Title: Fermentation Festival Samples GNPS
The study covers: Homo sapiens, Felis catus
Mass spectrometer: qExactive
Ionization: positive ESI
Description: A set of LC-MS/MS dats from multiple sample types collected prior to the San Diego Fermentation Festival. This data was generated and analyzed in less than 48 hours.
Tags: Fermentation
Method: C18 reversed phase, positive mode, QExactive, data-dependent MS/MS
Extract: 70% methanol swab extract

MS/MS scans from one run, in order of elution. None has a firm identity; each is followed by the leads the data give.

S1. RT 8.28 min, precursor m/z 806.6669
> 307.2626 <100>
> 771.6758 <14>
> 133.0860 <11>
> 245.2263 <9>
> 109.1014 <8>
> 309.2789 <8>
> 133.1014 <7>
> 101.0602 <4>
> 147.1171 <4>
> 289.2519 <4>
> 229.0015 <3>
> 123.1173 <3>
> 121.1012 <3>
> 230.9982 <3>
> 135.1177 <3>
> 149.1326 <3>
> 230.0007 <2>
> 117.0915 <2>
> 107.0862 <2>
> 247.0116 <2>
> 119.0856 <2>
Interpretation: Low-mass fragments fit 109.1014 C8H13+.

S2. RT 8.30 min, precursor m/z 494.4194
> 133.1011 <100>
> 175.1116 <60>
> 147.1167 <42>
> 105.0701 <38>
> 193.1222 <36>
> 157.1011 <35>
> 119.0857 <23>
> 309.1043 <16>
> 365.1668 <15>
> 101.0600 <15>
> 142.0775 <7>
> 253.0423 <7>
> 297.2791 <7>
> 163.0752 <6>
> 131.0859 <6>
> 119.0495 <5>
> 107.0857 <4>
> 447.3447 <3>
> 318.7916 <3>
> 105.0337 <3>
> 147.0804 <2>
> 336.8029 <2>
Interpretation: Low-mass fragments fit 157.1011 C12H13+, 147.1167 C11H15+, 131.0859 C10H11+, 119.0857 C9H11+, 105.0701 C8H9+, 101.0600 C5H9O2+.

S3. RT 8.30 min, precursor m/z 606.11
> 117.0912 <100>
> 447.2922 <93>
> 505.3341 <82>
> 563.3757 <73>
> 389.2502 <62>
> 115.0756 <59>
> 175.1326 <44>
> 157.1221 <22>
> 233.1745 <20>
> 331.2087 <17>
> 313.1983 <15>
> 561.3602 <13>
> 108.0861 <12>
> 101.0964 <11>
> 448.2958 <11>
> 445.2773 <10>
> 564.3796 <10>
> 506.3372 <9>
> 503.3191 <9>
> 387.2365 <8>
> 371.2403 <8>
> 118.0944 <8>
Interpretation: Low-mass fragments fit 157.1221 C9H17O2+, 117.0912 C6H13O2+, 115.0756 C6H11O2+, 101.0964 C6H13O+.

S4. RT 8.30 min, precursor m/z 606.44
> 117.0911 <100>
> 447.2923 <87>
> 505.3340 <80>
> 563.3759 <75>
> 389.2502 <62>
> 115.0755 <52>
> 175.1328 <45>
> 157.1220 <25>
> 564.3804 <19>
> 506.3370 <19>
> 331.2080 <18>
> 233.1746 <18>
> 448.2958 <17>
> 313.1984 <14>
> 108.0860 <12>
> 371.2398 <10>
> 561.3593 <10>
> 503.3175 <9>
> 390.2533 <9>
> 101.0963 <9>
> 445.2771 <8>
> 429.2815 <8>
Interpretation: Low-mass fragments fit 157.1220 C9H17O2+, 117.0911 C6H13O2+, 115.0755 C6H11O2+, 101.0963 C6H13O+.

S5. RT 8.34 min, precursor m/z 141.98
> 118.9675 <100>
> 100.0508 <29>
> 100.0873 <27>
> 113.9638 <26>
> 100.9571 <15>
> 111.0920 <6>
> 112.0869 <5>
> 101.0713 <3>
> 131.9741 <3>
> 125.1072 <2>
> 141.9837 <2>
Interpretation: Reads as inorganic or metal-containing ion. This scan alone may not settle the call.

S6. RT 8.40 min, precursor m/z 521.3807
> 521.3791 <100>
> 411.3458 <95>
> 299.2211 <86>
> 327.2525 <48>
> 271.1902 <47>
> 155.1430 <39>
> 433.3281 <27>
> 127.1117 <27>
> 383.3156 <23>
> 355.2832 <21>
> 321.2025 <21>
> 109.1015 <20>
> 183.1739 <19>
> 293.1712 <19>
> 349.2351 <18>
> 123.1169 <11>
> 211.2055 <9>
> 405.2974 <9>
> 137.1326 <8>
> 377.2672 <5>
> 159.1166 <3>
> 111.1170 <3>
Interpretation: Low-mass fragments fit 155.1430 C10H19O+, 137.1326 C10H17+, 127.1117 C8H15O+, 123.1169 C9H15+, 109.1015 C8H13+.

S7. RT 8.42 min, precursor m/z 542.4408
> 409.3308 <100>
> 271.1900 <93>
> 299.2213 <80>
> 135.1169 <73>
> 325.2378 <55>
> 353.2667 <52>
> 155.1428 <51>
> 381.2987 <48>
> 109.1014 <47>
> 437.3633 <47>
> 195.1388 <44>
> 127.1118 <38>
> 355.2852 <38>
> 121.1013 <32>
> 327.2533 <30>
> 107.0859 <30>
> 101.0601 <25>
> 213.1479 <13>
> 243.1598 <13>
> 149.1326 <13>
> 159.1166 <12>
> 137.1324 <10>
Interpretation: Low-mass fragments fit 159.1166 C12H15+, 155.1428 C10H19O+, 149.1326 C11H17+, 137.1324 C10H17+, 135.1169 C10H15+, 127.1118 C8H15O+, 109.1014 C8H13+, 107.0859 C8H11+, 101.0601 C5H9O2+.

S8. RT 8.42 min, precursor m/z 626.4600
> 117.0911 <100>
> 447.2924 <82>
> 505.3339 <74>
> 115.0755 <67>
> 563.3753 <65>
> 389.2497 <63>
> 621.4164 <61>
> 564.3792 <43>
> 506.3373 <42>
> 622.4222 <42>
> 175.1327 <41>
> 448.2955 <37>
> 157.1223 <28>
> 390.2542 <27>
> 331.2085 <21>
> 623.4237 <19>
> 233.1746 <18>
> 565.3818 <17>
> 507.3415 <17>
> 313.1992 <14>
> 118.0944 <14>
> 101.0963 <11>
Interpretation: Low-mass fragments fit 157.1223 C9H17O2+, 117.0911 C6H13O2+, 115.0755 C6H11O2+, 101.0963 C6H13O+.

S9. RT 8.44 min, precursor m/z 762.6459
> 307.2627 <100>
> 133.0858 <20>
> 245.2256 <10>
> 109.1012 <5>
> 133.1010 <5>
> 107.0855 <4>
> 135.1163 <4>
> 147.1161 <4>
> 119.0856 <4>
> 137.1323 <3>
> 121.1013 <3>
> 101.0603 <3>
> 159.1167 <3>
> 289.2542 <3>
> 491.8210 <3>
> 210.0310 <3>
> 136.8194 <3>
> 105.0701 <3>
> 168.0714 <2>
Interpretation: Low-mass fragments fit 109.1012 C8H13+.

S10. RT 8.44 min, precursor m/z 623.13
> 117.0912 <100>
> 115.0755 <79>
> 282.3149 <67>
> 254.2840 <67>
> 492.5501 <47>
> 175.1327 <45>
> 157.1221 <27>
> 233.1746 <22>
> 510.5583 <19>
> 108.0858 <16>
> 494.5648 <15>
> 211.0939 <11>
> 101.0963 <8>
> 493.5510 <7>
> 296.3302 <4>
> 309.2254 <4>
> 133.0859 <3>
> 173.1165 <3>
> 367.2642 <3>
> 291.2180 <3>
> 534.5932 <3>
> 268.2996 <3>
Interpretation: Low-mass fragments fit 157.1221 C9H17O2+, 117.0912 C6H13O2+, 115.0755 C6H11O2+, 101.0963 C6H13O+.

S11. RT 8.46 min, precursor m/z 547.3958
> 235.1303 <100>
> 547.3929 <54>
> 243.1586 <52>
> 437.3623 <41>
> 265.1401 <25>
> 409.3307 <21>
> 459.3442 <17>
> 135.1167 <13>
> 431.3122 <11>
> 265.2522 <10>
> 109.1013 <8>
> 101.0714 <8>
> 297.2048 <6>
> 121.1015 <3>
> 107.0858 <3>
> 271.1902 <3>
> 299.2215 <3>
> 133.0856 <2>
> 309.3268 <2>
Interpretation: Low-mass fragments fit 135.1167 C10H15+, 109.1013 C8H13+, 101.0714 C4H9N2O+.

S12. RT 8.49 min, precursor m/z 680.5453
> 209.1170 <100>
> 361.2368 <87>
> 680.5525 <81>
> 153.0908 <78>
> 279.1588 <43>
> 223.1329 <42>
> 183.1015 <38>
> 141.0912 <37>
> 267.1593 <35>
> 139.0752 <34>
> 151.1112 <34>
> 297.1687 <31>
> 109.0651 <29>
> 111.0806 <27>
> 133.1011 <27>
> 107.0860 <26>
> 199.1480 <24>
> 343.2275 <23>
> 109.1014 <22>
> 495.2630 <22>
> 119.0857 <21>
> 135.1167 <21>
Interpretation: Low-mass fragments fit 141.0912 C8H13O2+, 135.1167 C10H15+, 119.0857 C9H11+, 111.0806 C7H11O+, 109.1014 C8H13+, 109.0651 C7H9O+, 107.0860 C8H11+.

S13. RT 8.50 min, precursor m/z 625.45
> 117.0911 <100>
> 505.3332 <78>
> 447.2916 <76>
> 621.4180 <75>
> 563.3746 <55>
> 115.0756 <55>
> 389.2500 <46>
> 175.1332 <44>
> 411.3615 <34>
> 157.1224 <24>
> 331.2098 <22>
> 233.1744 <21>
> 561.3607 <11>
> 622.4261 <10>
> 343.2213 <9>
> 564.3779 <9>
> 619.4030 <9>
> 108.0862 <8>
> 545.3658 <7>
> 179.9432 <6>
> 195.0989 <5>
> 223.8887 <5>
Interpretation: Low-mass fragments fit 157.1224 C9H17O2+, 117.0911 C6H13O2+, 115.0756 C6H11O2+.

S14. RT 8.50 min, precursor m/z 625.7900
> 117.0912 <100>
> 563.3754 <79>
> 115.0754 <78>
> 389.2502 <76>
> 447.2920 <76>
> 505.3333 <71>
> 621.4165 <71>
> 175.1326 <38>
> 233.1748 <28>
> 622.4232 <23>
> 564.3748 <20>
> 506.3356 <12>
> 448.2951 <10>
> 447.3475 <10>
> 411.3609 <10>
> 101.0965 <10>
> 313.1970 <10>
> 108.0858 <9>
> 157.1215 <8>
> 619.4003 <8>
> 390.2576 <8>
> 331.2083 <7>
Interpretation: Low-mass fragments fit 117.0912 C6H13O2+, 115.0754 C6H11O2+, 101.0965 C6H13O+.

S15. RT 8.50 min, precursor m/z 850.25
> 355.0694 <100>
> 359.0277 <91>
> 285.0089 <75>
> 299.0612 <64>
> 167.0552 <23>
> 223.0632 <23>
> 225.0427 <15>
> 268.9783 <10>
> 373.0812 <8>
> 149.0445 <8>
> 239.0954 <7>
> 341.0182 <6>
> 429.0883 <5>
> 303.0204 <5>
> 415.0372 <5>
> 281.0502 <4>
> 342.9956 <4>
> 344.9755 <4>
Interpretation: Reads as siloxane background ion.
